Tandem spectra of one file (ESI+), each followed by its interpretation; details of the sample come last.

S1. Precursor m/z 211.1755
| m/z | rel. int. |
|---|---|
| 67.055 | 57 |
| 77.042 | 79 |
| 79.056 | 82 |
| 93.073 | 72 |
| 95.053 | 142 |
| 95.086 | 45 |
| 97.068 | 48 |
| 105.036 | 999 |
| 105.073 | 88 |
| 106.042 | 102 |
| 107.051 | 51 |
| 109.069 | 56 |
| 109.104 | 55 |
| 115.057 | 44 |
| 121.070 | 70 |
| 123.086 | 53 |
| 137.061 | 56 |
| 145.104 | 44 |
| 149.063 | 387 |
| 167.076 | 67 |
No confident formula. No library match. Observed at 216 s.

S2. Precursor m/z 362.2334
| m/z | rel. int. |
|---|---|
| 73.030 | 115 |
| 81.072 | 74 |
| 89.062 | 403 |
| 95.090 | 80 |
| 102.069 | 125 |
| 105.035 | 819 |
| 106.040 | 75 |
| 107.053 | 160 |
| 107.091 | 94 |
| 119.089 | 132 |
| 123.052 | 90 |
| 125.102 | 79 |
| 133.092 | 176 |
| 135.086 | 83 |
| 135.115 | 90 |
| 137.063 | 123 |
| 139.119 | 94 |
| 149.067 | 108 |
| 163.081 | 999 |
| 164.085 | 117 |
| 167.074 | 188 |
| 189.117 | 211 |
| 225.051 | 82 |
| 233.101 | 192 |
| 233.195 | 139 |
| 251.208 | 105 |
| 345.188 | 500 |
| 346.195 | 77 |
Low-mass fragments fit 89.062 C4H9O2+, 73.030 C3H5O2+. Often a marker: 89.062 (polyethylene glycol unit); isomers are possible. No confident formula. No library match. Observed at 217 s.

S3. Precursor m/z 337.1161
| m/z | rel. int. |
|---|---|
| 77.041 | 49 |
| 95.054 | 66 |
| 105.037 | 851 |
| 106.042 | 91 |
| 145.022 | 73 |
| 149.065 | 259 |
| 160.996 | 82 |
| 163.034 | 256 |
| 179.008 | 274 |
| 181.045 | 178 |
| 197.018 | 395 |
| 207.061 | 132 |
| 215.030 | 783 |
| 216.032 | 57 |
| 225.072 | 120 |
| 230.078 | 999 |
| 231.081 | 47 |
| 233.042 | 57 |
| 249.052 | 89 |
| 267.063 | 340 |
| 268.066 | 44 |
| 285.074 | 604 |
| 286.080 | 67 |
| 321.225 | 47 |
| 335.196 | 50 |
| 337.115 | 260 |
Formula candidates: C17H16F3N2O2+, score 0.08. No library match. Observed at 225 s.

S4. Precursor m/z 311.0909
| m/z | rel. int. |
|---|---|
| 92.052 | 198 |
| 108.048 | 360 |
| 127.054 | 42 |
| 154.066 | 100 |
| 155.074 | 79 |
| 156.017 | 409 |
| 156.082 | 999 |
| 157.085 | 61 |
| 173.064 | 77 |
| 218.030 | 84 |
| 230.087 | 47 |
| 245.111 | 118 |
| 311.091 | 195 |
No confident formula. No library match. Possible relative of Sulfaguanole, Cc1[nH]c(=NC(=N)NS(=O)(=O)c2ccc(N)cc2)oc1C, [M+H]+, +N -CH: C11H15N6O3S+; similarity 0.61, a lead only. Observed at 231 s.

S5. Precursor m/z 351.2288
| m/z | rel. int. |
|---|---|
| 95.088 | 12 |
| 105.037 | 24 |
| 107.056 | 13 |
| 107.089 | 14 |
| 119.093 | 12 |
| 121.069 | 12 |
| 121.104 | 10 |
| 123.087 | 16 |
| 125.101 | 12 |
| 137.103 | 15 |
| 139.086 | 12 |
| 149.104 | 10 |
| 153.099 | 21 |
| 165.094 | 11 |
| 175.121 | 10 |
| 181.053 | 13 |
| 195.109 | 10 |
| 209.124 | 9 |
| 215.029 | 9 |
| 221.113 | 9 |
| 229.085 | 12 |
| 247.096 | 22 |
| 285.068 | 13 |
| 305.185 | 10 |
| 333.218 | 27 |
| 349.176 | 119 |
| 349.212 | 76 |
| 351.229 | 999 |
Ion formula probably C19H31N2O4+. Another ion of the same compound would help confirm this. Observed at 252 s.

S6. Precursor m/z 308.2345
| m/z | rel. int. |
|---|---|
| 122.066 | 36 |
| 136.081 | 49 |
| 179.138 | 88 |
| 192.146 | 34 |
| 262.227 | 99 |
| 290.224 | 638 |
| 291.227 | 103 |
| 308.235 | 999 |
Losses from the precursor: H2O to 290.224, CH2O2 to 262.227. Formula candidates: C17H30N3O2+, score 0.37. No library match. Observed at 254 s.

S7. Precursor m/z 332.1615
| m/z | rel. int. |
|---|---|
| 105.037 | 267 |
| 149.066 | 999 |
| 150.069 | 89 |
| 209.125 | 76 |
Ion formula probably C16H27ClNO4+. A better scan would help confirm this. Much of the strong signal is not assigned to this ion. Observed at 258 s.

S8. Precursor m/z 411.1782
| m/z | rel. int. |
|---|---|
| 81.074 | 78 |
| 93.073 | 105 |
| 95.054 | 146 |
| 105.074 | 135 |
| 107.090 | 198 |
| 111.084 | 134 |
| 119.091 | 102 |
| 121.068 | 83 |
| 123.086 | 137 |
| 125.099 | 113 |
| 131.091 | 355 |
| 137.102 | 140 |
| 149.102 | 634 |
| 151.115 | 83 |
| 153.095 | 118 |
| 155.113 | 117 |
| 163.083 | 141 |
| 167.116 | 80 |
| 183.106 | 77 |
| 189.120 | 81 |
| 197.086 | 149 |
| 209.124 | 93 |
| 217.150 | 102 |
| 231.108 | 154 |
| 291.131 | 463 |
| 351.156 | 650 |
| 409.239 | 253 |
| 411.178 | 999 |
Formula candidates: C20H26F3N4S+, score 0.64. If right, neutral C20H25F3N4S, [M+H]+. If C20H26F3N4S+: fragments: 291.131 C16H20FN2S+, 209.124 C7H18FN4S+, 197.086 C8H13N4S+, 189.120 C9H15F2N2+, 153.095 C4H11F2N4+, 131.091 C7H15S+, 119.091 C6H15S+, 105.074 C5H13S+. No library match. Observed at 263 s.

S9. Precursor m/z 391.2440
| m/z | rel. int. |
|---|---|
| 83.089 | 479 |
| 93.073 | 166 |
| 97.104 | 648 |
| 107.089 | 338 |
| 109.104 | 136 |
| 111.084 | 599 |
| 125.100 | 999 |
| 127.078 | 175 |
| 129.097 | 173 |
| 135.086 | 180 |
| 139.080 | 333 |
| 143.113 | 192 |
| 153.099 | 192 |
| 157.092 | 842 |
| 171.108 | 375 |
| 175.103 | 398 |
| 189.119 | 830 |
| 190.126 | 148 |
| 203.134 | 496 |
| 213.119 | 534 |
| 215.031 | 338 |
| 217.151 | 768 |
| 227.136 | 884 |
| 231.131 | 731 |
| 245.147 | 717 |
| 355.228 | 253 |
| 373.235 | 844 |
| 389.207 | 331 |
Ion formula probably C21H36NaO5+. Another ion of the same compound would help confirm this. Much of the strong signal is not assigned to this ion. Observed at 266 s.

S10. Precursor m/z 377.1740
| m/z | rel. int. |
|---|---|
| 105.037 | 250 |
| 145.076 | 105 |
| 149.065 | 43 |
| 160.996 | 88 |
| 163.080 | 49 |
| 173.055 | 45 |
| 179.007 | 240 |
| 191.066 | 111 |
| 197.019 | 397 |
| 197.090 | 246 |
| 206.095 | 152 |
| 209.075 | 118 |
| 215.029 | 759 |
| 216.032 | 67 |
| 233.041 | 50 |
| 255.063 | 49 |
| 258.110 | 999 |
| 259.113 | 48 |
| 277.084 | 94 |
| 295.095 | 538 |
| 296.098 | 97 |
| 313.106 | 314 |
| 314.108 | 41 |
Formula candidates: C16H29N2O6S+, score 0.13. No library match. Observed at 279 s.

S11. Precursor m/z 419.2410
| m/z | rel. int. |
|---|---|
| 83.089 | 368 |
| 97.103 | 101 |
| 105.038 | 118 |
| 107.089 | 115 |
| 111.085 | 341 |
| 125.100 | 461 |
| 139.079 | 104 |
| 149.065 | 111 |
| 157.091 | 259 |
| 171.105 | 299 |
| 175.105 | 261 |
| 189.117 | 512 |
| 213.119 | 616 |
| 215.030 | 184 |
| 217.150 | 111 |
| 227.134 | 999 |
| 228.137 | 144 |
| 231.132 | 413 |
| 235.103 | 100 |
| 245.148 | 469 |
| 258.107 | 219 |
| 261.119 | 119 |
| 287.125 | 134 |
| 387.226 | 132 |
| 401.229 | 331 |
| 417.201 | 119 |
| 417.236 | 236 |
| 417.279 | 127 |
Losses from the precursor: H2O to 401.229. No confident formula. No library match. Observed at 280 s.

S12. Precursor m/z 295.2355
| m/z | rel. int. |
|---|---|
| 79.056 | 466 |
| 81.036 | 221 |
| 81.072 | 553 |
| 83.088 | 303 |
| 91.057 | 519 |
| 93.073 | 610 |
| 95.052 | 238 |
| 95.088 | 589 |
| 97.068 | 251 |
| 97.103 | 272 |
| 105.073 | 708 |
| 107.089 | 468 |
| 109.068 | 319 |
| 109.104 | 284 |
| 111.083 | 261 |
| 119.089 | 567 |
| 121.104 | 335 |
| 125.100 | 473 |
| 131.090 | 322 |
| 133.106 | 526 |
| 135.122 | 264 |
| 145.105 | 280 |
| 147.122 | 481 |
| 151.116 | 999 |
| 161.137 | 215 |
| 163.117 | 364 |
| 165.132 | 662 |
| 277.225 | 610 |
Losses from the precursor: H2O to 277.225. Low-mass fragments fit 97.103 C7H13+. No confident formula. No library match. Observed at 281 s.

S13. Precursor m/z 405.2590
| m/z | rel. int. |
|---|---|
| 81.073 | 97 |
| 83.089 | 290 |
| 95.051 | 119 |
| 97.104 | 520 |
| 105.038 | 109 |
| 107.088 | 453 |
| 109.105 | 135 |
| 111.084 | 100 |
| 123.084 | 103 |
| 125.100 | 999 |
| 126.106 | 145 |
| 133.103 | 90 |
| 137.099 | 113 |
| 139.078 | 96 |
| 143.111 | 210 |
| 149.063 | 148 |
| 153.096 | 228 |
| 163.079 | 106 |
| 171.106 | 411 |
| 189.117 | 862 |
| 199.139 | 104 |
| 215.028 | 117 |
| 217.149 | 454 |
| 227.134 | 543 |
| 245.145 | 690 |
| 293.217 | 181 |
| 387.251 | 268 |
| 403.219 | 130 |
Losses from the precursor: H2O to 387.251. Low-mass fragments fit 95.051 C6H7O+. No confident formula. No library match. Observed at 283 s.

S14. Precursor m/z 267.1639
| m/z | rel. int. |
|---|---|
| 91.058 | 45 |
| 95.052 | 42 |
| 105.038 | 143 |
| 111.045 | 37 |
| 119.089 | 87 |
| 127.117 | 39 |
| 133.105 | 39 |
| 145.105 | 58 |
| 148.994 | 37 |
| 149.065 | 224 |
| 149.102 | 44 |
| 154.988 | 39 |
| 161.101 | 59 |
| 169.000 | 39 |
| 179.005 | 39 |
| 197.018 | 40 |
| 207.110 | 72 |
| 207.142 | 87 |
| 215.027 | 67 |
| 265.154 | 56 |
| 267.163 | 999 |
Losses from the precursor: C2H4O2 to 207.142. Formula candidates: C12H27O4S+, score 0.11. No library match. Observed at 284 s.

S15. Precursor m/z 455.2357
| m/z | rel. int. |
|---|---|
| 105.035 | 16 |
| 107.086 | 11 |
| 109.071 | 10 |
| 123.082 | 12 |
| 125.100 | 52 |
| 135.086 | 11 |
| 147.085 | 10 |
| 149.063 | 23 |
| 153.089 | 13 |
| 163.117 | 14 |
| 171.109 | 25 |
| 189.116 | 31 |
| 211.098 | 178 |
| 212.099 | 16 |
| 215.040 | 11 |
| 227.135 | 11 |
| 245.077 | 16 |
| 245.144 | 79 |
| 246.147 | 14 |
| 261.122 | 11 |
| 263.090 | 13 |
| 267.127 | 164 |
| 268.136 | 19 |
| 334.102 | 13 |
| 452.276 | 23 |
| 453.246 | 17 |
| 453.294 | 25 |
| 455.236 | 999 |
Low-mass fragments fit 123.082 C8H11O+, 107.086 C8H11+. No confident formula. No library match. Observed at 289 s.

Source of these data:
Organism: Homo sapiens
Instrument: maXis
Preparation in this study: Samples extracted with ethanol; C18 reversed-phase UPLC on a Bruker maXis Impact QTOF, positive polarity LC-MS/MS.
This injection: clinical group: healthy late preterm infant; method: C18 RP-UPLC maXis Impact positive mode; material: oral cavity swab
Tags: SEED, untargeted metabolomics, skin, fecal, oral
